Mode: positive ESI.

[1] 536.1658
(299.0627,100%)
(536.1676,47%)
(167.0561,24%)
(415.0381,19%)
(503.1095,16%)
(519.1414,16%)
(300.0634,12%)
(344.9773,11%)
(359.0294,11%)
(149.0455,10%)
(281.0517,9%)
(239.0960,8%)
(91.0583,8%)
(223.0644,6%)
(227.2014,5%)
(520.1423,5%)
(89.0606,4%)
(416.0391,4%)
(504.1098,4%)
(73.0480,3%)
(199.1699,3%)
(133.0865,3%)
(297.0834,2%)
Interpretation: Likely siloxane background ion. Estimated probability 0.95. RT 79 s.

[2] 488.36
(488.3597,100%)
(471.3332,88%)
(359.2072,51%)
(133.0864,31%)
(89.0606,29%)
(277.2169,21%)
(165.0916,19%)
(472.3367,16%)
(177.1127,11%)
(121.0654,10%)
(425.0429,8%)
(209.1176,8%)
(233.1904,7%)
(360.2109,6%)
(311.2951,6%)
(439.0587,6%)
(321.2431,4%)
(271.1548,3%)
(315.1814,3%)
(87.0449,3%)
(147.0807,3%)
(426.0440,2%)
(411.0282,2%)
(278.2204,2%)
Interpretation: Low-mass fragments fit 133.0864 C6H13O3+, 121.0654 C8H9O+, 89.0606 C4H9O2+. Often a marker: 133.0864 (polyethylene glycol unit), 89.0606 (polyethylene glycol unit); isomers are possible. Formula: undetermined. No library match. RT 73 s.

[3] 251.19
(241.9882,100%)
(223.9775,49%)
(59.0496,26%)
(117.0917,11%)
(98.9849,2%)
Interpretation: Low-mass fragments fit 59.0496 C3H7O+. Formula: undetermined. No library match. RT 82 s.

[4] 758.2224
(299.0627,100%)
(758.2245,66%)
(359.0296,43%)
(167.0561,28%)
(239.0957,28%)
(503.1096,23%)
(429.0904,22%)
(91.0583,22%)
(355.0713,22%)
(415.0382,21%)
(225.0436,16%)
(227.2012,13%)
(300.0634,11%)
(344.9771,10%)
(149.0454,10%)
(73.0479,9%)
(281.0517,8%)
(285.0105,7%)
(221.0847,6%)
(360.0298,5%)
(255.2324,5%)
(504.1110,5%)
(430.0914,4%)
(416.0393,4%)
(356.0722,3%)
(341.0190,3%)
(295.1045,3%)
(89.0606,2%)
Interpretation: Likely siloxane background ion. Estimated probability 0.95. RT 70 s.

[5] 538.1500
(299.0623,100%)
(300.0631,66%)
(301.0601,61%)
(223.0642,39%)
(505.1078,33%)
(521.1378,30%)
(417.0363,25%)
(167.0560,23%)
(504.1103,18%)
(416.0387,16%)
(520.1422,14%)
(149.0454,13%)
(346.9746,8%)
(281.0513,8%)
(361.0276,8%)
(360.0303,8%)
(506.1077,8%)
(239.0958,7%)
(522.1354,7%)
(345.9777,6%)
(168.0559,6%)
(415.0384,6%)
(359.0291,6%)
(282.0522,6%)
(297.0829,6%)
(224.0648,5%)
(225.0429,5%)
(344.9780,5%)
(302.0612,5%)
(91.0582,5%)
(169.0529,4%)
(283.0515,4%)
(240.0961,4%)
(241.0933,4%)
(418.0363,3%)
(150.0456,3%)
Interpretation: Likely siloxane background ion. Estimated probability 0.95. RT 71 s.

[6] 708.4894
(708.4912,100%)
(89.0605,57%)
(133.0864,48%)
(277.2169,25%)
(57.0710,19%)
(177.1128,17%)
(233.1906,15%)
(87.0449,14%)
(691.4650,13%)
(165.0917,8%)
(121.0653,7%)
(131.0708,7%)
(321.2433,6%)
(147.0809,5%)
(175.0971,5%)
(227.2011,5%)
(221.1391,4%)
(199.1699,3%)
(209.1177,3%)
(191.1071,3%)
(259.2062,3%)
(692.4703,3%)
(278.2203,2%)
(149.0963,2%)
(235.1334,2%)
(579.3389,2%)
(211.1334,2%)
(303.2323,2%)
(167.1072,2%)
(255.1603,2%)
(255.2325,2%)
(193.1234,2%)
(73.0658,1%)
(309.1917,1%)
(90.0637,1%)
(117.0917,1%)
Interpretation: Low-mass fragments fit 133.0864 C6H13O3+, 131.0708 C6H11O3+, 121.0653 C8H9O+, 89.0605 C4H9O2+, 87.0449 C4H7O2+. Often a marker: 133.0864 (polyethylene glycol unit), 89.0605 (polyethylene glycol unit); isomers are possible. Formula: undetermined. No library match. RT 74 s.

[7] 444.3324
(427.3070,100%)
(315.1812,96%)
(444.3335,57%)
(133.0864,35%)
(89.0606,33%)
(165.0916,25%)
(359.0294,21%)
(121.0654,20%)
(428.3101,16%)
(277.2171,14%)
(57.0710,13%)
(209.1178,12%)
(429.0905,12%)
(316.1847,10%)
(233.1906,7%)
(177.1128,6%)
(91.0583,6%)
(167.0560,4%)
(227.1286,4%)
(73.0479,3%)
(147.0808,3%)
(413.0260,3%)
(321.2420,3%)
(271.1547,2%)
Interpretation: Low-mass fragments fit 133.0864 C6H13O3+, 121.0654 C8H9O+, 89.0606 C4H9O2+. Often a marker: 133.0864 (polyethylene glycol unit), 89.0606 (polyethylene glycol unit); isomers are possible. Formula: undetermined. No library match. RT 73 s.

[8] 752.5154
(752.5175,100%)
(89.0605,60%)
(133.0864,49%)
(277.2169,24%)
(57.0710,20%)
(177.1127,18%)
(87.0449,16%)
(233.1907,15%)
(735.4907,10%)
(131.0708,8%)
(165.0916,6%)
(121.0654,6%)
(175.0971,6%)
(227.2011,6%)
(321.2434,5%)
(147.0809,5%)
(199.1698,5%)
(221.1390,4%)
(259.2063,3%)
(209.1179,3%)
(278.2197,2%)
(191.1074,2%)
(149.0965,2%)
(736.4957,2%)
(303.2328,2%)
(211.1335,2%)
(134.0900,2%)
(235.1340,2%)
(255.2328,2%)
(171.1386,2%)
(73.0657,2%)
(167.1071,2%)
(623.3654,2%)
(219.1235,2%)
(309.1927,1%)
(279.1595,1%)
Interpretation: Low-mass fragments fit 133.0864 C6H13O3+, 131.0708 C6H11O3+, 121.0654 C8H9O+, 89.0605 C4H9O2+, 87.0449 C4H7O2+. Often a marker: 133.0864 (polyethylene glycol unit), 89.0605 (polyethylene glycol unit); isomers are possible. Formula: undetermined. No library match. RT 75 s.

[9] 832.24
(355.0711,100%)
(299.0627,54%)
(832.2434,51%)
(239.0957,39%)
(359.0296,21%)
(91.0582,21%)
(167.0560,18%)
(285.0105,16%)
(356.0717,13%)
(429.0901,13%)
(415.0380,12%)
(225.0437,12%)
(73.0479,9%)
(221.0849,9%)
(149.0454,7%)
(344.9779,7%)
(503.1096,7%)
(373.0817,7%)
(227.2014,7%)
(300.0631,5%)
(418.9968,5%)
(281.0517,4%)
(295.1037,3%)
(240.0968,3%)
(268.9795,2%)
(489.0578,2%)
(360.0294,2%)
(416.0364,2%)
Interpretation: Likely siloxane background ion. Estimated probability 0.95. RT 69 s.

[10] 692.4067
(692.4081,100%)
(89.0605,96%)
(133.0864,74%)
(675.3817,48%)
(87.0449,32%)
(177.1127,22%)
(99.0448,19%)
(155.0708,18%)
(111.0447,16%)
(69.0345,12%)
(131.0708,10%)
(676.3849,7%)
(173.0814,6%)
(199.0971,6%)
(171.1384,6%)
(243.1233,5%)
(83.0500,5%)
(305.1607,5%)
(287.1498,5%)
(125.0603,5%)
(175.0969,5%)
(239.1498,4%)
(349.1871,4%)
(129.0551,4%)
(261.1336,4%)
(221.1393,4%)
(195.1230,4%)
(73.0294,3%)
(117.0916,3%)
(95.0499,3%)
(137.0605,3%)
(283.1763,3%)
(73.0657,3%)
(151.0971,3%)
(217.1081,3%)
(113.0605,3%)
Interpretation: Low-mass fragments fit 155.0708 C8H11O3+, 133.0864 C6H13O3+, 131.0708 C6H11O3+, 125.0603 C7H9O2+, 111.0447 C6H7O2+, 99.0448 C5H7O2+, 89.0605 C4H9O2+, 87.0449 C4H7O2+, 83.0500 C5H7O+. Often a marker: 133.0864 (polyethylene glycol unit), 89.0605 (polyethylene glycol unit); isomers are possible. Formula: undetermined. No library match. RT 84 s.

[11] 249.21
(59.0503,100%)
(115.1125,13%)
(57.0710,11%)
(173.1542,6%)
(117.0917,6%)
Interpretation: Formula: undetermined. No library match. RT 76 s.

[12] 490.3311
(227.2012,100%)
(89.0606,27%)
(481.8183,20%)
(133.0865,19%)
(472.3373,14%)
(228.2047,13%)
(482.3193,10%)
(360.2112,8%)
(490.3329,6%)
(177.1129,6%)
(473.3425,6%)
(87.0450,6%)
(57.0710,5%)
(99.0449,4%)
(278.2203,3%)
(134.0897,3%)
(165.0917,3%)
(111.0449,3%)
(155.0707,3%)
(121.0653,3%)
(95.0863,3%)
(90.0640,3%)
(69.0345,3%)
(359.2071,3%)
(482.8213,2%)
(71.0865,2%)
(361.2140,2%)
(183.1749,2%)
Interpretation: Low-mass fragments fit 133.0865 C6H13O3+, 89.0606 C4H9O2+, 87.0450 C4H7O2+. Often a marker: 133.0865 (polyethylene glycol unit), 89.0606 (polyethylene glycol unit); isomers are possible. Formula: undetermined. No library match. RT 75 s.

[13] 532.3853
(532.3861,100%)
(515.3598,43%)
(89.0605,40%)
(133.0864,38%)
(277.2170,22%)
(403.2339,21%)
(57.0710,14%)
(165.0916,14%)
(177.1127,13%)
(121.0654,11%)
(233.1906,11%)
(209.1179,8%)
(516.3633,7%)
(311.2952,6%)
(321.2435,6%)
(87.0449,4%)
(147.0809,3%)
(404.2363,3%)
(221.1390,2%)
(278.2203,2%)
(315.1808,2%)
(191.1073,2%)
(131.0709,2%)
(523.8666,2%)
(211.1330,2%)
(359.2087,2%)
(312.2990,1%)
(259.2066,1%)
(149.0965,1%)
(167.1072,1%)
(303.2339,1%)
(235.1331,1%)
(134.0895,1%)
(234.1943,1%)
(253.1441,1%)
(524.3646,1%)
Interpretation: Low-mass fragments fit 133.0864 C6H13O3+, 121.0654 C8H9O+, 89.0605 C4H9O2+, 87.0449 C4H7O2+. Often a marker: 133.0864 (polyethylene glycol unit), 89.0605 (polyethylene glycol unit); isomers are possible. Formula: undetermined. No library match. RT 73 s.

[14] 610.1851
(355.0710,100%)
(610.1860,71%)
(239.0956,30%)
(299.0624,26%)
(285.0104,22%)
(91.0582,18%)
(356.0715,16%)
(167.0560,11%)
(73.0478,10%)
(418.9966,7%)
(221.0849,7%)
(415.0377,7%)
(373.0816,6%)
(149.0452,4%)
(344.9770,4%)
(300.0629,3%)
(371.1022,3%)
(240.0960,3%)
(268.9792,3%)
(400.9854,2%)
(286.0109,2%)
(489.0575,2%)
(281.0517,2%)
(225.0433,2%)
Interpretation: Likely siloxane background ion. Estimated probability 0.95. RT 69 s.

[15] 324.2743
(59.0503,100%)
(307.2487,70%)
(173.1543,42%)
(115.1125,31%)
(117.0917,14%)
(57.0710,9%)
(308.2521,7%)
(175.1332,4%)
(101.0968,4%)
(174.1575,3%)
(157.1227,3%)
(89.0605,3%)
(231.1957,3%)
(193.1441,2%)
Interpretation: Low-mass fragments fit 117.0917 C6H13O2+, 115.1125 C7H15O+. Formula: undetermined. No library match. RT 76 s.

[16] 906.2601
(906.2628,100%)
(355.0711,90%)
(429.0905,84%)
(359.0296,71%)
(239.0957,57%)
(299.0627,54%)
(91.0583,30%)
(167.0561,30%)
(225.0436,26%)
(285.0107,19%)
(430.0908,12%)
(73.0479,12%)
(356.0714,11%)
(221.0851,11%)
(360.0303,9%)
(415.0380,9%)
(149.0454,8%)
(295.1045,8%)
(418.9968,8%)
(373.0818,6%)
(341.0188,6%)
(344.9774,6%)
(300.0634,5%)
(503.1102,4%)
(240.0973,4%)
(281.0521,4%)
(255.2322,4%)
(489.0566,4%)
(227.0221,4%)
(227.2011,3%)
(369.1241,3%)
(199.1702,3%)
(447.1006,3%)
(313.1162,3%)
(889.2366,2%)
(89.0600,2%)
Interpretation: Likely siloxane background ion. Estimated probability 0.95. RT 70 s.

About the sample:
Instrument: Q Exactive
Preparation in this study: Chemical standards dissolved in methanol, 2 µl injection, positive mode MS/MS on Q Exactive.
Study design: A spectral library of chemical standards of compounds identified in root exudates of Avena barbata.
Method: positive mode MS/MS, Q Exactive, 2 µl injection
Extract: methanol
Material: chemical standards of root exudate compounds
Run type: standard
Data set: Library of exudate compounds
Keywords: Exudates, compounds, LCMS
